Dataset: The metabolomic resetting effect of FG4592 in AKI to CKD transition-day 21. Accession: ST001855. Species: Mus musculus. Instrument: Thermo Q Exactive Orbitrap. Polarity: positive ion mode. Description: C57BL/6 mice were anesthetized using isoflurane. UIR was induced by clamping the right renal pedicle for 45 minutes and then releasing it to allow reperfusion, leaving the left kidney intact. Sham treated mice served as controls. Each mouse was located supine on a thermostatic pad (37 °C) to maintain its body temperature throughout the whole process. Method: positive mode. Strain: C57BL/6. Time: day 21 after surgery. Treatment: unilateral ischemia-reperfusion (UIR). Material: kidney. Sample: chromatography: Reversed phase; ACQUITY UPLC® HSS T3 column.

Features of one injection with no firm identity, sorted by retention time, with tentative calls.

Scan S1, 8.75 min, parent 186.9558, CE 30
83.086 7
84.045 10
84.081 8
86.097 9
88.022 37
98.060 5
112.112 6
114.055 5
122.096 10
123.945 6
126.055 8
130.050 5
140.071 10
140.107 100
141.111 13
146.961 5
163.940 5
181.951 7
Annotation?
Likely iron adduct ion: FeC4H5NO4+. A better scan would help confirm this. The spectrum may be mixed.

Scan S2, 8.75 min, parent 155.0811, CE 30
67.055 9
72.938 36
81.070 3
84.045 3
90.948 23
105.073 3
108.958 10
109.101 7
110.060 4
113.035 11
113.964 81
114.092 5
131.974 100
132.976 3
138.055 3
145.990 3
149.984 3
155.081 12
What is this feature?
Best ion formula, uncertain: C7H11N2O2+. This ion alone may not settle the call. Much of the strong signal is not assigned to this ion. The spectrum may be mixed.

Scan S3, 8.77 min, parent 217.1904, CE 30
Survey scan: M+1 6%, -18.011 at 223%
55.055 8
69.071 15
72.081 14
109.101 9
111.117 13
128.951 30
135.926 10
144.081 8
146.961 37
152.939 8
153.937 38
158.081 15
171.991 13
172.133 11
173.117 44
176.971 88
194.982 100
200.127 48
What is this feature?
Best ion formula, uncertain: C11H25N2O2+. This ion alone may not settle the call. Much of the strong signal is not assigned to this ion.

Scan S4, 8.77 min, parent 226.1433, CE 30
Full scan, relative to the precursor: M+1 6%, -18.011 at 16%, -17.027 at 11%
69.071 10 C5H9+ (C7H11NO3 lost)
76.040 35 C2H6NO2+ (C10H14O lost)
81.070 16 C6H9+ (C6H11NO3 lost)
93.070 5 C7H9+ (C5H11NO3 lost)
107.086 8 C8H11+ (C4H9NO3 lost)
109.101 100 C8H13+ (C4H7NO3 lost)
117.980 13
123.117 31 C9H15+ (C3H5NO3 lost)
124.076 5 C7H10NO+ (C5H10O2 lost)
132.966 10
151.112 12 C10H15O+ (C2H5NO2 lost)
161.969 17
179.955 9
180.138 16 C11H18NO+ (CH2O2 lost)
183.092 10
184.097 4
199.086 11
226.142 11 C12H20NO3+ precursor
Which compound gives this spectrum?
C12H20NO3+; most likely C12H19NO3 as [M+H]+. No structure assigned.
Chance of each structure for C12H19NO3 [M+H]+: 2-(3,7-dimethylocta-2,6-dienoylamino)acetic acid, CC(C)=CCCC(C)=CC(=O)NCC(=O)O (in silico): 6%; something else: 94%

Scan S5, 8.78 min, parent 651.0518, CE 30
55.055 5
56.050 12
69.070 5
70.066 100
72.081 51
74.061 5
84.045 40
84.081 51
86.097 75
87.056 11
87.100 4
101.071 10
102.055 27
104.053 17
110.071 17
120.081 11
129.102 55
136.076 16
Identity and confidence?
By mass alone: 136.076 C8H10NO+, 129.102 C6H13N2O+, 120.081 C8H10N+, 110.071 C5H8N3+, 102.055 C4H8NO2+, 101.071 C4H9N2O+, 87.056 C3H7N2O+, 86.097 C5H12N+, 84.081 C5H10N+, 84.045 C4H6NO+, 74.061 C3H8NO+, 72.081 C4H10N+, 70.066 C4H8N+, 69.070 C5H9+. Possible markers: 136.076 (tyrosine immonium), 110.071 (histidine immonium), 86.097 (leucine or isoleucine immonium). The spectrum may be mixed.

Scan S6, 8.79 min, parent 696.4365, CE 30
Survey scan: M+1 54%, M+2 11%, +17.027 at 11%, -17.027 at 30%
70.066 9
72.081 2
86.097 5
87.045 14 C4H7O2+
89.060 100 C4H9O2+ (*CCOCCO)
107.070 4 C4H11O3+ (*OCCOCCO)
129.103 4
130.086 2
131.070 5 C6H11O3+
133.086 48 C6H13O3+ (*CCOCCOCCO)
177.112 8 C8H17O4+ (*CCOCCOCCOCCO)
Identity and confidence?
Likely HO-PEG15-OH, OCCOCCOCCOCCOCCOCCOCCOCCOCCOCCOCCOCCOCCOCCOCCO (C30H62O16, [M+NH4]+). Class: Organooxygen compounds.
Chance of each structure for C30H62O16 [M+NH4]+: HO-PEG15-OH, OCCOCCOCCOCCOCCOCCOCCOCCOCCOCCOCCOCCOCCOCCOCCO: 88%; something else: 12%

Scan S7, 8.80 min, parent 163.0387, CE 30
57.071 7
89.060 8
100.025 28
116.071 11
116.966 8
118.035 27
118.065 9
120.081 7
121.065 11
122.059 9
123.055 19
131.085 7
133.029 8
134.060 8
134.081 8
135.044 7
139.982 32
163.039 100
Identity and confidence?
By mass alone: 116.071 C5H10NO2+, 89.060 C4H9O2+. Possible markers: 89.060 (polyethylene glycol unit). The spectrum may be mixed.

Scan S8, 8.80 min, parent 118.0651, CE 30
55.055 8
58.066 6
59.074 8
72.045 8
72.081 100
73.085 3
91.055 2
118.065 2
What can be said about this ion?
Composition C8H8N+; not identified further. The spectrum may be mixed.

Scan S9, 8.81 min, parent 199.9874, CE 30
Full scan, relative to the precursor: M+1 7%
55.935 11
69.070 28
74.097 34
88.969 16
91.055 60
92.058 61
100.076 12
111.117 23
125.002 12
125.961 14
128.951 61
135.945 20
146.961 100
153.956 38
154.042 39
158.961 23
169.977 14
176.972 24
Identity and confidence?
Likely inorganic or metal-containing ion.

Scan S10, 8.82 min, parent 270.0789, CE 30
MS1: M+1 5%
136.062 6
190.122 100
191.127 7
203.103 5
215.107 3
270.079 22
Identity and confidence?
Precursor loses SO3 to 190.122. By mass alone: 136.062 C5H6N5+. Formula candidates: C12H16NO4S+ (score 0.47, explains 40%).

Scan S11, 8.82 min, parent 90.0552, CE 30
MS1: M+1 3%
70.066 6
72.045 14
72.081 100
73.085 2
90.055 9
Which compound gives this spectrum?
Composition C3H8NO2+; not identified further. Much of the strong signal is not assigned to this ion.

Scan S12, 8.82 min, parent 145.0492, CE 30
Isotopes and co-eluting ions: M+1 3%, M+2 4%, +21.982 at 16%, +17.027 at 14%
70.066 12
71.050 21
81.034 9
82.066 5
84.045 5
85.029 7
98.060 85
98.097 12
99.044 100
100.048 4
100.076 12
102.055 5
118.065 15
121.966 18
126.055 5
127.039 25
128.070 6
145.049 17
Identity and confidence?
Precursor loses H2O to 127.039, CH2O2 to 99.044, C2H2O3 to 71.050. By mass alone: 127.039 C6H7O3+, 99.044 C5H7O2+, 85.029 C4H5O2+, 84.045 C4H6NO+, 81.034 C5H5O+, 71.050 C4H7O+.

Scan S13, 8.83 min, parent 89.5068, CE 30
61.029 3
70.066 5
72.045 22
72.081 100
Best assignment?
Unassigned. The spectrum may be mixed.

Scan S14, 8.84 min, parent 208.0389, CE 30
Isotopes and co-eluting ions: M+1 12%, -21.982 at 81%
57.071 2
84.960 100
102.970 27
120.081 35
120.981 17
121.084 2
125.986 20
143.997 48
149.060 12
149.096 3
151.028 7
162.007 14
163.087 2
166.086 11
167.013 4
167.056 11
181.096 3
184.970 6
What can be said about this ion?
Likely calcium adduct ion: CaC7H10N3O2+.

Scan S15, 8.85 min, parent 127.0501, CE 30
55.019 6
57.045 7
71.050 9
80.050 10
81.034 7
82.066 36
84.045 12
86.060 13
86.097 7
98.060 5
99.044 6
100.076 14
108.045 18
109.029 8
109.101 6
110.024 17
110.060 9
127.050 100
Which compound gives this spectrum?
C5H7N2O2+; most likely C5H6N2O2 as [M+H]+. No structure assigned. The spectrum may be mixed.
